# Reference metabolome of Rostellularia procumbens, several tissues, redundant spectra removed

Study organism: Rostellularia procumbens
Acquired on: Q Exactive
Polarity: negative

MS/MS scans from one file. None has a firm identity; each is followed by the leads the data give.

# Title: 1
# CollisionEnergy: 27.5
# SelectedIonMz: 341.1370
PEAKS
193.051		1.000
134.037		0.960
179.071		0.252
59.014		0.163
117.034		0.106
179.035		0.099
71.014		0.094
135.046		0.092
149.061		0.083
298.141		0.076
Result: Formula candidates: C13H26O8P- 0.77. Assuming C13H26O8P-: fragment formulas: 193.051 C10H9O4-, 179.071 C10H11O3-, 179.035 C9H7O4-, 149.061 C9H9O2-, 135.046 C8H7O2-, 117.034 C8H5O-, 71.014 C3H3O2-, 59.014 C2H3O2-.

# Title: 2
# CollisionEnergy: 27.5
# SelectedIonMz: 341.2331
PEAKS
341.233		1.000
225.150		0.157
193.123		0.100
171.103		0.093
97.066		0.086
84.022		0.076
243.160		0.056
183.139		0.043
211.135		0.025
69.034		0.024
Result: A weak lead: FA 18:2;O3 methyl ester, C19H34O5, [M-H]-.
Peak assignments: 69.034 = C4H5O- | 97.066 = C6H9O- | 171.103 = C9H15O3- | 183.139 = C11H19O2- | 193.123 = C12H17O2- | 211.135 = C12H19O3- | 225.150 = C13H21O3- | 243.160 = C13H23O4- | 341.233 = precursor

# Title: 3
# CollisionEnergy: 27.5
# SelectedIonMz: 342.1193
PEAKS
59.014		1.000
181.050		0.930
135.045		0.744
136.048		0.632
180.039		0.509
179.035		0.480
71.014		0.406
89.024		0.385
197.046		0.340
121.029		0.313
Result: Formula candidates: C15H20NO8- 0.88. Assuming C15H20NO8-: fragments: 197.046 C9H9O5-, 181.050 C9H9O4-, 179.035 C9H7O4-, 135.045 C8H7O2-, 121.029 C7H5O2-, 89.024 C3H5O3-, 71.014 C3H3O2-, 59.014 C2H3O2-.

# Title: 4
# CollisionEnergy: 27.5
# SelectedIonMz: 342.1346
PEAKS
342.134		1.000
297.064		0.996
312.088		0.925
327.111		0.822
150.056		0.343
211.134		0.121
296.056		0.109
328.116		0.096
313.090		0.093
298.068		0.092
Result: Likely formula C19H21NO5 ([M-H]-, ion C19H20NO5-).
Peak assignments: 150.056 = C8H8NO2- | 312.088 = C17H14NO5- | 327.111 = C18H17NO5-• | 342.134 = precursor

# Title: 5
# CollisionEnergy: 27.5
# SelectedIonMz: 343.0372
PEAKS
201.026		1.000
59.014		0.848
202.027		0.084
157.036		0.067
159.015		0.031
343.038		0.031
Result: Fragments with one fitting formula: 59.014 C2H3O2-. Formula candidates: C14H10F3N2O3S- 0.37.

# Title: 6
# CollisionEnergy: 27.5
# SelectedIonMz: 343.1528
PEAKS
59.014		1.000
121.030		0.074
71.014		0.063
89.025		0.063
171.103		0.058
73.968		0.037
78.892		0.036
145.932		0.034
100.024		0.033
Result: Formula candidates: C13H28O8P- 0.73. Assuming C13H28O8P-: fragments: 171.103 C9H15O3-, 121.030 C7H5O2-, 89.025 C3H5O3-, 71.014 C3H3O2-, 59.014 C2H3O2-.

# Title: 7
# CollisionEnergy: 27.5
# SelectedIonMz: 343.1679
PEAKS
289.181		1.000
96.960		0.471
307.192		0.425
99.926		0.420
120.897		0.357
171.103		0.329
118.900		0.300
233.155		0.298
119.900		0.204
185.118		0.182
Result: Tentative composition C18H28ClO4-.
Peak assignments: 171.103 = C9H15O3- | 185.118 = C10H17O3- | 233.155 = C15H21O2- | 289.181 = C18H25O3- | 307.192 = C18H27O4-

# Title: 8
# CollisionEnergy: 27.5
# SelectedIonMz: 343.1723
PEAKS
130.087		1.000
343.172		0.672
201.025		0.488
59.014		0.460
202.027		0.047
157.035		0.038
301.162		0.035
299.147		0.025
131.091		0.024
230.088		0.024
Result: Fragments with one fitting formula: 130.087 C6H12NO2-, 59.014 C2H3O2-.

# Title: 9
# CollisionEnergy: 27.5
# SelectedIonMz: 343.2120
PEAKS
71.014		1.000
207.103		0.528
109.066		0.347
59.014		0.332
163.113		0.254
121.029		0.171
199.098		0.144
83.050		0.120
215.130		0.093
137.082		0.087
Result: Tentative composition C18H31O6-.
Peak assignments: 59.014 = C2H3O2- | 71.014 = C3H3O2- | 83.050 = C5H7O- | 109.066 = C7H9O- | 121.029 = C7H5O2- | 137.082 = C5H13O4- | 163.113 = C11H15O- | 199.098 = C10H15O4- | 215.130 = C11H19O4-

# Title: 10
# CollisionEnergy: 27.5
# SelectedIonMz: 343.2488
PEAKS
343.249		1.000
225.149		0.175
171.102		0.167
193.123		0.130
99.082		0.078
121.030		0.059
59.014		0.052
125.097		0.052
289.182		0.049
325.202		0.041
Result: Likely formula C19H36O5 ([M-H]-, ion C19H35O5-). Likely class: Fatty Acyls.
Ranked candidates for C19H36O5 [M-H]-: 9,13-dihydroxy-12-methoxyoctadec-10-enoic acid, CCCCCC(O)C(C=CC(O)CCCCCCCC(=O)O)OC 24% | 9,12-dihydroxy-13-methoxyoctadec-10-enoic acid, CCCCCC(OC)C(O)C=CC(O)CCCCCCCC(=O)O 4% | none of these 72%
Peak assignments: 59.014 = C2H3O2- | 99.082 = C6H11O- | 121.030 = C7H5O2- | 125.097 = C8H13O- | 171.102 = C9H15O3- | 225.149 = C13H21O3- | 343.249 = precursor

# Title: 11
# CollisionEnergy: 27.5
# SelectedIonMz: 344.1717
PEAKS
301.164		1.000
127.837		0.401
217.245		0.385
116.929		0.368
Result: Tentative composition C16H26NO7-. Much of the strong signal is not assigned to this ion.

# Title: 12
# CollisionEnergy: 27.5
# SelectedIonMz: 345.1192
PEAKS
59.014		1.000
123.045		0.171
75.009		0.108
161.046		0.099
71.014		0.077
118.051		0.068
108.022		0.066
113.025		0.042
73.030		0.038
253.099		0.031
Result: [M+CH3COO]- of C13H18O7; a weak lead is Gastrodin, OCc1ccc(OC2OC(CO)C(O)C(O)C2O)cc1 or something close to it.
Ranked candidates for C13H18O7 [M+CH3COO]-: Gastrodin, OCc1ccc(OC2OC(CO)C(O)C(O)C2O)cc1 65% | Cc1cc(O)cc(OC2OC(CO)C(O)C(O)C2O)c1 3% | none of these 32%
Peak assignments: 59.014 = C2H3O2- | 71.014 = C3H3O2- | 75.009 = C2H3O3- | 113.025 = C5H5O3- | 123.045 = C7H7O2- | 161.046 = C6H9O5-

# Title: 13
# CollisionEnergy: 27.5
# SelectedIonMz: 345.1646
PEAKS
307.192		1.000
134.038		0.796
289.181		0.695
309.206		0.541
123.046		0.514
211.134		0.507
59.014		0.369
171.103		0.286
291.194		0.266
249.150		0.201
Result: Fragments with one fitting formula: 171.103 C9H15O3-, 123.046 C7H7O2-, 59.014 C2H3O2-.

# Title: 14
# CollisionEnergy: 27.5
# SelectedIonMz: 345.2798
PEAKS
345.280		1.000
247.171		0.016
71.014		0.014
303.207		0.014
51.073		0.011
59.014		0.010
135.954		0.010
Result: Tentative composition C23H37O2-.
Peak assignments: 59.014 = C2H3O2- | 71.014 = C3H3O2- | 247.171 = C16H23O2- | 345.280 = precursor

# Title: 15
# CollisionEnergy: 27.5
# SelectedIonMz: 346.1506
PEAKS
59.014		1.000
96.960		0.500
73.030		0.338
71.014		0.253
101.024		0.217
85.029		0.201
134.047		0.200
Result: Tentative composition C15H24NO8-.
Peak assignments: 59.014 = C2H3O2- | 71.014 = C3H3O2- | 73.030 = C3H5O2- | 85.029 = C4H5O2- | 101.024 = C4H5O3-

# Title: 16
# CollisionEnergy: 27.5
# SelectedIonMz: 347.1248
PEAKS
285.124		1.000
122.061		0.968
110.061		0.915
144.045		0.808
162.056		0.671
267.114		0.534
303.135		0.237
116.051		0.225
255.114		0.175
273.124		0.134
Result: Tentative composition C17H19N2O6-.
Peak assignments: 110.061 = C6H8NO- | 116.051 = C8H6N- | 122.061 = C7H8NO- | 144.045 = C9H6NO- | 162.056 = C9H8NO2- | 255.114 = C15H15N2O2- | 267.114 = C16H15N2O2- | 273.124 = C15H17N2O3- | 285.124 = C16H17N2O3- | 303.135 = C16H19N2O4-

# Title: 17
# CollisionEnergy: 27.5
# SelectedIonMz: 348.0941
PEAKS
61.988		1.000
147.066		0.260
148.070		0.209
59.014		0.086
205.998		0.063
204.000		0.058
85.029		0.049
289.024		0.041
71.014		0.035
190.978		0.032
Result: Tentative composition C13H18NO10-.
Peak assignments: 59.014 = C2H3O2- | 85.029 = C4H5O2- | 147.066 = C6H11O4- | 204.000 = C2H6NO10-

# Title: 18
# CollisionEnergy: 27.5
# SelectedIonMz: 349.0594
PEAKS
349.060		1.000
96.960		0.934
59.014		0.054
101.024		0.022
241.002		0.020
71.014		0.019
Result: [M-H]- of C13H18O9S; a weak lead is O=S(=O)(O)OC1C(CO)OC(OCc2ccccc2)C(O)C1O or something close to it.
Ranked candidates for C13H18O9S [M-H]-: O=S(=O)(O)OC1C(CO)OC(OCc2ccccc2)C(O)C1O 10% | O=S(=O)(O)OCC1OC(OCc2ccccc2)C(O)C(O)C1O 6% | none of these 84%
Peak assignments: 59.014 = C2H3O2- | 96.960 = HO4S- | 349.060 = precursor

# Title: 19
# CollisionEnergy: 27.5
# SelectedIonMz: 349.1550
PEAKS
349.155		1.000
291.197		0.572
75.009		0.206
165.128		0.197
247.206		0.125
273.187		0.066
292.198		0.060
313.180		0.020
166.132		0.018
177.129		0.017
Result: Fragments with one fitting formula: 165.128 C11H17O-, 75.009 C2H3O3-.

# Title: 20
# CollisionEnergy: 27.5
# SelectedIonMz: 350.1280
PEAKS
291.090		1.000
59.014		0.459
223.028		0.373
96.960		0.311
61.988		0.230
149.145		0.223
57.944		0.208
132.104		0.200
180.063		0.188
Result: Formula candidates: C14H24NO7S- 0.71. Assuming C14H24NO7S-: peaks explained: 291.090 C12H19O6S-, 223.028 C7H11O6S-, 96.960 HO4S-, 59.014 C2H3O2-.

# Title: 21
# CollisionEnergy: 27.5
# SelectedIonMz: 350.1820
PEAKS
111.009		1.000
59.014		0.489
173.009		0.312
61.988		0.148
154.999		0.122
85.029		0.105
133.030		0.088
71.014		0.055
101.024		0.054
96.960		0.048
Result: Tentative composition C15H28NO8-.
Peak assignments: 59.014 = C2H3O2- | 71.014 = C3H3O2- | 85.029 = C4H5O2- | 101.024 = C4H5O3- | 111.009 = C5H3O3- | 133.030 = C8H5O2- | 173.009 = C6H5O6-

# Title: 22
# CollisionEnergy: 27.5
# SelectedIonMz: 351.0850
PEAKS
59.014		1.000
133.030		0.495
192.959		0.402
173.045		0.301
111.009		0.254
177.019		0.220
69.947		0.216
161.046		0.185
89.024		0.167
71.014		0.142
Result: Tentative composition C14H20ClO8-.
Peak assignments: 59.014 = C2H3O2- | 71.014 = C3H3O2- | 89.024 = C3H5O3- | 111.009 = C5H3O3- | 133.030 = C8H5O2- | 161.046 = C6H9O5- | 173.045 = C7H9O5- | 177.019 = C9H5O4-

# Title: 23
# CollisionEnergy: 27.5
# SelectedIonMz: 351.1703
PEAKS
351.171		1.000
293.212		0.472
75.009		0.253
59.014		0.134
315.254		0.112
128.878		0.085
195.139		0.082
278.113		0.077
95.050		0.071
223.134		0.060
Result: Fragments with one fitting formula: 95.050 C6H7O-, 75.009 C2H3O3-, 59.014 C2H3O2-.

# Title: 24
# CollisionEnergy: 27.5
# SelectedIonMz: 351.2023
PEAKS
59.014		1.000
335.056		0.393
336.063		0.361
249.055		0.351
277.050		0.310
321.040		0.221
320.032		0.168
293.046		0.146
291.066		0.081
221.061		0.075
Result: Ion formula C16H31O8-; adduct and structure open.

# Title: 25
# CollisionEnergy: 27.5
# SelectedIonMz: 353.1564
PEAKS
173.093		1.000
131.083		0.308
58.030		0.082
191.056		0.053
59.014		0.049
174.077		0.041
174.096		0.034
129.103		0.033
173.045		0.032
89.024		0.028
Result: Neutral losses: C6H12O6 to 173.093. Formula candidates: C13H25N2O9- 0.77. Assuming C13H25N2O9-: fragment formulas: 191.056 C7H11O6-, 174.077 C7H12NO4-, 173.093 C7H13N2O3-, 131.083 C5H11N2O2-, 59.014 C2H3O2-, 58.030 C2H4NO-.

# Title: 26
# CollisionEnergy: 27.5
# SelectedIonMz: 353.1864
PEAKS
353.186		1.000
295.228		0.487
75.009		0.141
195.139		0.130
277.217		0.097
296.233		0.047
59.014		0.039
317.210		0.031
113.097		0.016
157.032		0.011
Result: Fragments with one fitting formula: 75.009 C2H3O3-, 59.014 C2H3O2-.

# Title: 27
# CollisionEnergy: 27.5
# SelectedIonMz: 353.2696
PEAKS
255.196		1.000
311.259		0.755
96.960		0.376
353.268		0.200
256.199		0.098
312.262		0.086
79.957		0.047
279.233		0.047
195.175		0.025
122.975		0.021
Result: Likely formula C21H38O4 ([M-H]-, ion C21H37O4-).
Peak assignments: 255.196 = C15H27O3- | 279.233 = C18H31O2- | 311.259 = C19H35O3- | 353.268 = precursor

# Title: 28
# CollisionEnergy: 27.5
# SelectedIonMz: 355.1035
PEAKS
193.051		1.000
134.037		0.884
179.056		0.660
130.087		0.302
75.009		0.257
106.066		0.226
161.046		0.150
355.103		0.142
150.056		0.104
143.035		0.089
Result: Neutral losses: C6H10O5 to 193.051. Fragments with one fitting formula: 161.046 C6H9O5-, 150.056 C8H8NO2-, 143.035 C6H7O4-, 130.087 C6H12NO2-, 106.066 C7H8N-, 75.009 C2H3O3-. Often a marker: 161.046 (hexose fragment); isomers are possible. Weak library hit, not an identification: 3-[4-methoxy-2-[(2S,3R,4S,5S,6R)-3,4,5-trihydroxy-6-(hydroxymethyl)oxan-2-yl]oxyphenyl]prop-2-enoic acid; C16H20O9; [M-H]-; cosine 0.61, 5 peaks.

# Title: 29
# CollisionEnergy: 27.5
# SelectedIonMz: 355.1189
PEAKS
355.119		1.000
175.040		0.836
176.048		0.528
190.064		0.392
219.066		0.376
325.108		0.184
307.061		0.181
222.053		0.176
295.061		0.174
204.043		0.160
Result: [M-H]- of C20H20O6; a weak lead is Balanophonin, COc1cc(C2Oc3c(OC)cc(C=CC=O)cc3C2CO)ccc1O or something close to it.
Ranked candidates for C20H20O6 [M-H]-: Balanophonin, COc1cc(C2Oc3c(OC)cc(C=CC=O)cc3C2CO)ccc1O 20% | Melianoninol, COc1ccc2c(c1)C(CO)C(c1cc(O)c(C=CC=O)cc1OC)O2 7% | COc1cc(O)cc(C2Oc3c(OC)cc(C=CC=O)cc3C2CO)c1 4% | COc1cc(C2Oc3c(OC)ccc(C=CC=O)c3C2CO)ccc1O 4% | none of these 65%
Peak assignments: 175.040 = C10H7O3- | 176.048 = C10H8O3-• | 190.064 = C11H10O3-• | 204.043 = C11H8O4-• | 219.066 = C12H11O4- | 222.053 = C11H10O5-• | 295.061 = C17H11O5- | 307.061 = C18H11O5- | 325.108 = C19H17O5- | 355.119 = precursor

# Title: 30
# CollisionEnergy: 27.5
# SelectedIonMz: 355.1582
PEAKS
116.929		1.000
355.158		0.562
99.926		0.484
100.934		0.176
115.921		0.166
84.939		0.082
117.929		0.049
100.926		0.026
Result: Probably not a sample metabolite as such: iron adduct ion, FeC17H31O4-.

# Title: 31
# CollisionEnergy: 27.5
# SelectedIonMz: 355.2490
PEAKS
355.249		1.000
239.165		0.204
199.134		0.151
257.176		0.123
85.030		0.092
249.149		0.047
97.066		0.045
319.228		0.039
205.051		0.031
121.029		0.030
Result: Likely the lipid FA 18:2;O3 ethyl ester (C20H36O5, [M-H]-).
Peak assignments: 85.030 = C4H5O2- | 97.066 = C6H9O- | 121.029 = C7H5O2- | 199.134 = C11H19O3- | 239.165 = C14H23O3- | 257.176 = C14H25O4- | 319.228 = C20H31O3- | 355.249 = precursor

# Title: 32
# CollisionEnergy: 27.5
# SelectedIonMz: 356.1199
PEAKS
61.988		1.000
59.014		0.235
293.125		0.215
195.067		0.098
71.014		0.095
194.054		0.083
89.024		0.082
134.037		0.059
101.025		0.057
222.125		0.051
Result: Formula candidates: C12H22NO11- 0.89. Assuming C12H22NO11-: peaks explained: 195.067 C10H11O4-, 101.025 C4H5O3-, 89.024 C3H5O3-, 71.014 C3H3O2-, 59.014 C2H3O2-.

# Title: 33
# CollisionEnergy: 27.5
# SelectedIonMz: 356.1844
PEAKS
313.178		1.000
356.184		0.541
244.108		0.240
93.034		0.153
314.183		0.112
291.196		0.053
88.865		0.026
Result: Neutral losses: HNCO to 313.178. Formula candidates: C14H31NO7P- 0.59. Assuming C14H31NO7P-: main product ions: 313.178 C13H30O6P-, 93.034 C6H5O-.

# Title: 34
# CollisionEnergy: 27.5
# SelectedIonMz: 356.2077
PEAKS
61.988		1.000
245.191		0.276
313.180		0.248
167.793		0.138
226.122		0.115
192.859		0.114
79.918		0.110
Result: Formula candidates: C18H30NO6- 0.67.
